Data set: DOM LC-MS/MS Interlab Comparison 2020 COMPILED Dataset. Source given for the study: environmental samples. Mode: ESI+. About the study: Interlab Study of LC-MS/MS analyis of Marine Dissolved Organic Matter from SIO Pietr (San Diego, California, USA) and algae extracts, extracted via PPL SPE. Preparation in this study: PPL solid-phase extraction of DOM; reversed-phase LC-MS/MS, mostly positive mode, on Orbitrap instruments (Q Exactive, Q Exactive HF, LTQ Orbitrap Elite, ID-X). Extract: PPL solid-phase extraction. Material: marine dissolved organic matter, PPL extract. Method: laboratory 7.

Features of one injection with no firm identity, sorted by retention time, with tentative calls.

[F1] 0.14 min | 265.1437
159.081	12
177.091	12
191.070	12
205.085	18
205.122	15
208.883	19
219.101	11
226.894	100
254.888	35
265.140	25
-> The ion is C15H21O4+.

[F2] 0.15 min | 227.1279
69.071	94	C5H9+ loss of C7H10O4
81.070	58	C6H9+ loss of C6H10O4
83.086	83	C6H11+ loss of C6H8O4
93.070	52	C7H9+ loss of C5H10O4
95.086	73	C7H11+ loss of C5H8O4
107.086	51	C8H11+ loss of C4H8O4
121.101	66	C9H13+ loss of C3H6O4
149.096	54	C10H13O+ loss of C2H6O3
167.070	62	C9H11O3+ loss of C3H8O
224.927	100
-> Likely formula C12H18O4 ([M+H]+, ion C12H19O4+). (p = 0.96)

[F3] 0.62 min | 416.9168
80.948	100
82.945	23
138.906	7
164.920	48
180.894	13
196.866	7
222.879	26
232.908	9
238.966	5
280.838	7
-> Reads as inorganic or metal-containing ion. (p = 0.65)
